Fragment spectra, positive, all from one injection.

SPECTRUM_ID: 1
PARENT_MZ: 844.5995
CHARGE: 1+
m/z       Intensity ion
198.9730  999
264.2671  865       C18H34N+
184.0721  597       C5H15NO4P+
341.3033  556       C21H41O3+
95.0852   173       C7H11+
119.0849  150       C9H11+
252.2670  124       C17H34N+
109.1008  122       C8H13+
105.0695  117       C8H9+
91.0539   110       C7H7+
133.1004  105       C10H13+
282.2783  103       C18H36NO+
627.5298  84        C41H71O4+
93.0696   77        C7H9+
Annotation: C46H87NO10P+; most likely C46H86NO10P as [M+H]+. No structure assigned. Confidence 0.75. RT 2760 s.

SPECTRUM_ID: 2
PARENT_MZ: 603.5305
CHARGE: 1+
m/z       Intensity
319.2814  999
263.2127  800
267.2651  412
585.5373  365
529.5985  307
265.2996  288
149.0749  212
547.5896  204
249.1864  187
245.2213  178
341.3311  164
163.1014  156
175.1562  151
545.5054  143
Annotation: Tentative composition C39H71O4+. RT 2831 s.

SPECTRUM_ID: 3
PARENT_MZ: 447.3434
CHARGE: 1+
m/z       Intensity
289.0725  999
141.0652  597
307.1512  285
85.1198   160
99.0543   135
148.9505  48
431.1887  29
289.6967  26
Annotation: Low-mass fragments fit 141.0652 C6H9N2O2+, 99.0543 C4H7N2O+. RT 3239 s.

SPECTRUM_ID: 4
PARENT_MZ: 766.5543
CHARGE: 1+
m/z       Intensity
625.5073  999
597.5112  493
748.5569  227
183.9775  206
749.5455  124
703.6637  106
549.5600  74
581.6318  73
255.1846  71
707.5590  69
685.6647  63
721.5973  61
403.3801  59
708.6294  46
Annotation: Tentative composition C40H81NO10P+. RT 2747 s.

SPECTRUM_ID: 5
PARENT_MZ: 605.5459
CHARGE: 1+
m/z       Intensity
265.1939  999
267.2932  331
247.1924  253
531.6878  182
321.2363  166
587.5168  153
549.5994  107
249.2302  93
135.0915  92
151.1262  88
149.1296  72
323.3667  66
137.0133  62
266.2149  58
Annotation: Tentative composition C39H73O4+. RT 3045 s.

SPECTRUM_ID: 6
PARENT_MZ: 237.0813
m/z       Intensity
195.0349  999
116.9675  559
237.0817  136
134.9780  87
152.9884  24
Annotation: Probably not a sample metabolite as such: calcium adduct ion, CaC8H21O3S+. Confidence 0.93. RT 2919 s.

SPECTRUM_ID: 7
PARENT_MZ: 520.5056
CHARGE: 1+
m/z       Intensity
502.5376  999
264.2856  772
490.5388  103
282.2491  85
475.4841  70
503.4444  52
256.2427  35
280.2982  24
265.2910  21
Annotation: The ion is C34H66NO2+. This scan alone may not settle the call. Much of the strong signal is not assigned to this ion. RT 2927 s.

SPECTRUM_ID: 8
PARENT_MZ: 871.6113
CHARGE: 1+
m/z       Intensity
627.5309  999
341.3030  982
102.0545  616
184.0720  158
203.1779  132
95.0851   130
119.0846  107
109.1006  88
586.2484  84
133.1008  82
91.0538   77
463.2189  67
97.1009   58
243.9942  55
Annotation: Low-mass fragments fit 133.1008 C10H13+, 119.0846 C9H11+, 109.1006 C8H13+, 102.0545 C4H8NO2+, 97.1009 C7H13+, 95.0851 C7H11+, 91.0538 C7H7+. RT 2796 s.

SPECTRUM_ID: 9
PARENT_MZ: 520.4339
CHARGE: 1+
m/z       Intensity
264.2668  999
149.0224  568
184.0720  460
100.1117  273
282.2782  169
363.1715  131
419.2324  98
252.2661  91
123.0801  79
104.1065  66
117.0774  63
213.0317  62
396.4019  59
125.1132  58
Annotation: Low-mass fragments fit 123.0801 C8H11O+, 104.1065 C5H14NO+, 100.1117 C6H14N+. RT 2765 s.

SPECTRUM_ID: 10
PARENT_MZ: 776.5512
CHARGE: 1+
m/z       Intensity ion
390.2768  999       C27H36NO+
387.3334  404
388.2984  395       C28H38N+
635.5819  317
758.6127  200
389.3855  165
391.2390  109
392.2777  45        C23H38NO4+
386.3398  28
184.0204  26
Annotation: The ion is C45H79NO7P+. Class: Glycerophospholipids. This scan alone may not settle the call. Confidence 0.96. RT 3190 s.

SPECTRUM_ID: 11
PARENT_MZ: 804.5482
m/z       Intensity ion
745.5360  999       C44H76NO6P+•
744.6658  292
621.5627  180
183.9822  149
743.8398  40
620.5688  37
786.6360  25
619.5988  24
746.6528  21
Annotation: Probably PC 38:7, C46H78NO8P, as [M+H]+. Confidence 0.72. RT 2824 s.

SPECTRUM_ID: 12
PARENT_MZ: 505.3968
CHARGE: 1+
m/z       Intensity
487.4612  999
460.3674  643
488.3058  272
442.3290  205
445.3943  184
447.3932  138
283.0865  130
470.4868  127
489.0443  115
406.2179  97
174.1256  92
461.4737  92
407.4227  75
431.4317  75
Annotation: Tentative composition C30H53N2O4+. This scan alone may not settle the call. RT 2795 s.

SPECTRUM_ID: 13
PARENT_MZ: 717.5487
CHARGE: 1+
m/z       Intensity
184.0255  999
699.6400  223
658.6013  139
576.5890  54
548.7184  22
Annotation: Candidate ion formulas, none certain: C39H78N2O7P+ 0.11. RT 2851 s.

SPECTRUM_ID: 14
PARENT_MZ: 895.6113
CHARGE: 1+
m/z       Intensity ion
102.0545  999       C4H8NO2+
651.5303  369
95.0852   339       C7H11+
91.0538   293       C7H7+
131.0847  257       C10H11+
119.0848  222       C9H11+
105.0694  208       C8H9+
117.0693  204       C9H9+
93.0695   200       C7H9+
109.1007  197       C8H13+
341.3029  176       C21H41O3+
145.1003  170       C11H13+
487.2194  167
184.0721  146       C5H15NO4P+
Annotation: Tentatively the lipid PS 43:6 (C49H84NO10P, [M+NH4]+). Confidence 0.65. RT 2740 s.

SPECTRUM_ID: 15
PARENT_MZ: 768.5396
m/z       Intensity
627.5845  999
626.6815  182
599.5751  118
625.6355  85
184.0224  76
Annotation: Tentative composition C43H77NO8P+. The selected precursor is its M+2 isotope peak. RT 3042 s.

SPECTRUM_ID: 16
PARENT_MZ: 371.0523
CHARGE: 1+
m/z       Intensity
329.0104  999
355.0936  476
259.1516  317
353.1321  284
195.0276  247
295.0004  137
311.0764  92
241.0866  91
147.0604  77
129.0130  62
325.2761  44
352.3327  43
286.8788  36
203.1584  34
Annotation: Reads as metal adduct ion. This scan alone may not settle the call. Confidence 0.76. RT 2752 s.

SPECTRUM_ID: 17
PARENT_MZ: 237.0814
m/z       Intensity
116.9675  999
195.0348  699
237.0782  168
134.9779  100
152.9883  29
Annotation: Probably not a sample metabolite as such: calcium adduct ion, CaC8H21O3S+. Confidence 0.93. RT 3038 s.

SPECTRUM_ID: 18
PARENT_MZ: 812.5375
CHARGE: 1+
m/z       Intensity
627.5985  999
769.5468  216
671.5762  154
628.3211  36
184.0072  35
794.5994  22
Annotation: The ion is C44H79NO10P+. This scan alone may not settle the call. RT 2988 s.

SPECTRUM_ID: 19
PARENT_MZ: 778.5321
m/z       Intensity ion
595.4664  999
146.9810  634       C2H5NaO4P+
184.0721  596
719.4583  412       C39H69NaO8P+ (loss of C3H9N)
573.4841  281
778.5297  206       C42H78NNaO8P+ (precursor)
185.0757  30
Annotation: Tentative composition C42H78NNaO8P+. Class: Glycerophospholipids. Confidence 0.51. RT 2831 s.

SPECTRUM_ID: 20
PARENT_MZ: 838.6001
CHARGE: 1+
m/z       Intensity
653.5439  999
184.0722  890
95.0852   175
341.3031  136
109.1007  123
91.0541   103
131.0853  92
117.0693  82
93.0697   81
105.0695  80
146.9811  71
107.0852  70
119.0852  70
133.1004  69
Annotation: Low-mass fragments fit 133.1004 C10H13+, 131.0853 C10H11+, 119.0852 C9H11+, 117.0693 C9H9+, 109.1007 C8H13+, 107.0852 C8H11+, 105.0695 C8H9+, 95.0852 C7H11+, 93.0697 C7H9+, 91.0541 C7H7+. RT 2781 s.

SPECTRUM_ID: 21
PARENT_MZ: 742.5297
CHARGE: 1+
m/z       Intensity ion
146.9810  999
184.0722  487       C5H15NO4P+
95.0852   413       C7H11+
601.5146  411       C39H69O4+
537.4842  320       C34H65O4+
109.1007  267       C8H13+
121.1006  152       C9H13+
123.1161  139       C9H15+
559.4663  137
135.1161  127       C10H15+
97.1008   117       C7H13+
93.0695   102       C7H9+
265.2511  93        C18H33O+
107.0850  88        C8H11+
Annotation: Tentative composition C41H77NO8P+. Class: Glycerophospholipids. This scan alone may not settle the call. Confidence 0.86. RT 3068 s.

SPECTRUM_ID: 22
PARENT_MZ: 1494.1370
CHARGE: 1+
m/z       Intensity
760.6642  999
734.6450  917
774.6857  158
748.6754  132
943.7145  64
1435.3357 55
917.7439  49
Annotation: Tentative composition C80H164N2NaO16P2+. This ion alone may not settle the call. Much of the strong signal is not assigned to this ion. RT 3230 s.

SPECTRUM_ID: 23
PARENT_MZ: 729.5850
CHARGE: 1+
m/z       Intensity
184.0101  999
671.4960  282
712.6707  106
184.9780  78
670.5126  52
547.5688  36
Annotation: Tentative composition C41H82N2O6P+. RT 2923 s.

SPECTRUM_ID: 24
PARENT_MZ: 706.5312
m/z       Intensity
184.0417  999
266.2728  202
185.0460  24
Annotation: Tentative composition C38H77NO8P+. This scan alone may not settle the call. Much of the strong signal is not assigned to this ion. RT 3180 s.

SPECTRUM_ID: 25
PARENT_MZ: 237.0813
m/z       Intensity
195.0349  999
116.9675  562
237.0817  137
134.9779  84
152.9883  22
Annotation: Probably not a sample metabolite as such: calcium adduct ion, CaC8H21O3S+. Confidence 0.93. RT 2849 s.

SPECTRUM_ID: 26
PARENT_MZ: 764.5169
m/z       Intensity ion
623.4991  999
184.0722  694       C5H15NO4P+
164.0074  252
601.5149  186       C39H69O4+
120.9655  166
95.0852   161       C7H11+
109.1007  121       C8H13+
131.0849  119       C10H11+
313.2719  116       C19H37O3+
91.0539   110       C7H7+
119.0849  96        C9H11+
93.0695   96        C7H9+
105.0695  91        C8H9+
117.0693  77        C9H9+
Annotation: The ion is C43H75NO8P+. Class: Glycerophospholipids. Confidence 0.96. RT 3074 s.

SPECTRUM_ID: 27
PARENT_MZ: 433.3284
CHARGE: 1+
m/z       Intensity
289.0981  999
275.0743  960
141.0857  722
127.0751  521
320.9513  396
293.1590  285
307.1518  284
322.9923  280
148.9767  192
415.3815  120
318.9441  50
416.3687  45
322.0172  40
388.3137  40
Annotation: Tentative composition C27H45O4+. Much of the strong signal is not assigned to this ion. RT 3113 s.

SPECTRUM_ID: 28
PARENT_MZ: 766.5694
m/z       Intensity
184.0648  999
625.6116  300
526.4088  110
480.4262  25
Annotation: Tentative composition C44H81NO7P+. This scan alone may not settle the call. Confidence 0.77. RT 3150 s.

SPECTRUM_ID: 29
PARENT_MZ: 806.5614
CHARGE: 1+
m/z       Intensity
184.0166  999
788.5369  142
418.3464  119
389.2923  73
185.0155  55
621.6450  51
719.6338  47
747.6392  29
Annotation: Tentative composition C46H81NO8P+. This scan alone may not settle the call. RT 2746 s.

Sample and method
Source: Mus musculus
Acquired on: LTQ Orbitrap Velos Pro
Material: lung
Method: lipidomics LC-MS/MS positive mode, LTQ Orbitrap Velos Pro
Time: 4 days
Title: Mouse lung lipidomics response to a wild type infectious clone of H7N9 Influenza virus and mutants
